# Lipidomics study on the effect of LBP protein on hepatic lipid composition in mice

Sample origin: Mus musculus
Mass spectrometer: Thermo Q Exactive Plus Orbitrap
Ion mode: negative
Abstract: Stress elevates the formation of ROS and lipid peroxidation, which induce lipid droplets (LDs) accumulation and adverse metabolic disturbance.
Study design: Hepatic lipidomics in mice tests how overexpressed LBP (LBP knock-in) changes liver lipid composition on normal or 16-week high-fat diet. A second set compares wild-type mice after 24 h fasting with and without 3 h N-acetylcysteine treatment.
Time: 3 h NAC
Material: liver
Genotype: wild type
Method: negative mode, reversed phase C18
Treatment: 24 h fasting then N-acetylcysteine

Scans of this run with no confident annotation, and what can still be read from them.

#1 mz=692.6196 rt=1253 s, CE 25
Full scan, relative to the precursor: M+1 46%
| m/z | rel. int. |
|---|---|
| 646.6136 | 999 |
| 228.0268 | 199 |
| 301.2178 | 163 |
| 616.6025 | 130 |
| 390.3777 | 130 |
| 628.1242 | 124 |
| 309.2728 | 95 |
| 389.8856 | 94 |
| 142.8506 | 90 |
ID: Composition C43H82NO5-; not identified further. This scan alone may not settle the call. (p = 0.94).
Annotated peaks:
  646.6136: C42H80NO3- (loss of CH2O2)
  616.6025: C41H78NO2- (loss of C2H4O3)
  301.2178: C20H29O2-

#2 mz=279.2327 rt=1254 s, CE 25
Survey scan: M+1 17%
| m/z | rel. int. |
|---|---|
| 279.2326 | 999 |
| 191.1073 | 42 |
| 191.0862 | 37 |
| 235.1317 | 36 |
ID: Best ion formula, uncertain: C18H31O2-. This scan alone may not settle the call.

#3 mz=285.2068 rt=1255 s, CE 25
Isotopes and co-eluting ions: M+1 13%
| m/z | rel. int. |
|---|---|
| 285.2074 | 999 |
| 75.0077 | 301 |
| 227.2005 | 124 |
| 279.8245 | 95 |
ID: Best ion formula, uncertain: C16H29O4-. This scan alone may not settle the call. (p = 0.75).
Annotated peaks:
  285.2074: precursor
  227.2005: C14H27O2- (loss of C2H2O2)
  75.0077: C2H3O3-

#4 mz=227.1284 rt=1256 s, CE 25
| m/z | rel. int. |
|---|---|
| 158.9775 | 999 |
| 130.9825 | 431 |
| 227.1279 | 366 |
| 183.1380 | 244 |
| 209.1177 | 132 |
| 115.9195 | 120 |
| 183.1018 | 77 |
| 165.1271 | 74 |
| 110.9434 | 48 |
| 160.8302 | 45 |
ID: Composition C12H19O4-; not identified further. The spectrum may be mixed.

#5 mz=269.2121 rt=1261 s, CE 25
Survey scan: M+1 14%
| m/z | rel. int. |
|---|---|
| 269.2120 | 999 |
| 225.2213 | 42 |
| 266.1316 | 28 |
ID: Best ion formula, uncertain: C16H29O3-. This scan alone may not settle the call. (p = 0.84).
Annotated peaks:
  269.2120: precursor
  225.2213: C15H29O- (loss of CO2)

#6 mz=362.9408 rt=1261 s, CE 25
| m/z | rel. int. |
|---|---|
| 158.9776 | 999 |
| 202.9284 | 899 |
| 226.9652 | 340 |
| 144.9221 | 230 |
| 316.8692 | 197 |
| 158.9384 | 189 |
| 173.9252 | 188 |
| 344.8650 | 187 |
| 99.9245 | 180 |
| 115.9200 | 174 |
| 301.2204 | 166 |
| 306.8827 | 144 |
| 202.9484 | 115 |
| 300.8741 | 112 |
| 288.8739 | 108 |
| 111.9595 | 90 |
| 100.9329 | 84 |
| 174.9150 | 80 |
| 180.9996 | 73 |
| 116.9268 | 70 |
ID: Likely inorganic or metal-containing ion. (p = 0.80) The spectrum may be mixed.

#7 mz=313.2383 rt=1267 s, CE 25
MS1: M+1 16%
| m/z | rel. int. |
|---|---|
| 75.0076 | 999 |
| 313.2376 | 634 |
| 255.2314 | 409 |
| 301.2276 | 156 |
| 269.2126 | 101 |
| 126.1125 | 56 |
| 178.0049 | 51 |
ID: Best ion formula, uncertain: C18H33O4-. This scan alone may not settle the call.

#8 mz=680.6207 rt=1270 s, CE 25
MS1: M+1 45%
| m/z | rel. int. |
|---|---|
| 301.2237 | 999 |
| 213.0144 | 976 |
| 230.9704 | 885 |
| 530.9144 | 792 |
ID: Best ion formula, uncertain: C42H82NO5-. This scan alone may not settle the call. Much of the strong signal is not assigned to this ion.

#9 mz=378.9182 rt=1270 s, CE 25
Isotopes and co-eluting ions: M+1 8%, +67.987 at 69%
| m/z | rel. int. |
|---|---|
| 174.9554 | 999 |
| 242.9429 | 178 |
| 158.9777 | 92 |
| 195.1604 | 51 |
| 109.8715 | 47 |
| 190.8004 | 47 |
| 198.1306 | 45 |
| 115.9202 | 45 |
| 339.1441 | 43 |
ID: Likely inorganic or metal-containing ion. This scan alone may not settle the call. (p = 0.78)

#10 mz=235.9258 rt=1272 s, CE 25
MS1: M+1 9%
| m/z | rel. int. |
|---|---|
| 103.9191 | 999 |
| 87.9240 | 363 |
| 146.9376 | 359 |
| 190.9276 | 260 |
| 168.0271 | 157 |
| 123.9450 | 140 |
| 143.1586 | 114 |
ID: Likely inorganic or metal-containing ion. (p = 0.80)

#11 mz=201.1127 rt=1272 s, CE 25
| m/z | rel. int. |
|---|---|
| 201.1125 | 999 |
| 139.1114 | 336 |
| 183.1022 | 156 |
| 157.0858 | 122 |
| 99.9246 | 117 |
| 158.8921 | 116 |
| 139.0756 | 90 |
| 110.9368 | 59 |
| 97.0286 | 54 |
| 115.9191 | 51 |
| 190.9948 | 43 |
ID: Best ion formula, uncertain: C10H17O4-. This scan alone may not settle the call. The spectrum may be mixed.

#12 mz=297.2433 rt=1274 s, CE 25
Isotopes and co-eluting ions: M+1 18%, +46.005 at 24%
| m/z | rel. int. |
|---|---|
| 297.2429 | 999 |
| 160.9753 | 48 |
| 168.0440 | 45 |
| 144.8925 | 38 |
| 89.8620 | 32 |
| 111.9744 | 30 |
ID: Best ion formula, uncertain: C18H33O3-. This scan alone may not settle the call.

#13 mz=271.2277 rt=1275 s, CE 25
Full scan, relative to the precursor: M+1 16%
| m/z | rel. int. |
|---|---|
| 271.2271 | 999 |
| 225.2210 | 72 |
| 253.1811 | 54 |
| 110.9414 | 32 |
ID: Composition C16H31O3-; not identified further. This scan alone may not settle the call.

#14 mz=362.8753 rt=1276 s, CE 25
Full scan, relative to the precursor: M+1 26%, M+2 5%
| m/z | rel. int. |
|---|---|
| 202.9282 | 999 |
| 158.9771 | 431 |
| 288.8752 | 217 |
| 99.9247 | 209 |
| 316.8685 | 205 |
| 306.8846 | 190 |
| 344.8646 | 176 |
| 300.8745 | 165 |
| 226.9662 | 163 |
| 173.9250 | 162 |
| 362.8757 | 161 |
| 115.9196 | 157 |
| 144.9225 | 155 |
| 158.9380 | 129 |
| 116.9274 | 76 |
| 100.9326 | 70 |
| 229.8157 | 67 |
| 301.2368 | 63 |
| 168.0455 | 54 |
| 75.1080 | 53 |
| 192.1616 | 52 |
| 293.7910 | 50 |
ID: Likely inorganic or metal-containing ion. (p = 0.80)

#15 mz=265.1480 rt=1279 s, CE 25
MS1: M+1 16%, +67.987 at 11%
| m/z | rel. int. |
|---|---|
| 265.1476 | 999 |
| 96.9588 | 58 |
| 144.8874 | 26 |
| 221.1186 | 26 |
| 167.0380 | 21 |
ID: Best ion formula, uncertain: C12H25O4S-. This scan alone may not settle the call.

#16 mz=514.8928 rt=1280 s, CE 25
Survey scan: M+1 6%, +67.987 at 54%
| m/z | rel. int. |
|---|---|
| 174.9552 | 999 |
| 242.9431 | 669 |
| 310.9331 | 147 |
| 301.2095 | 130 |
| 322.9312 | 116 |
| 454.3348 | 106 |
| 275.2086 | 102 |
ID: Likely inorganic or metal-containing ion. (p = 0.80)
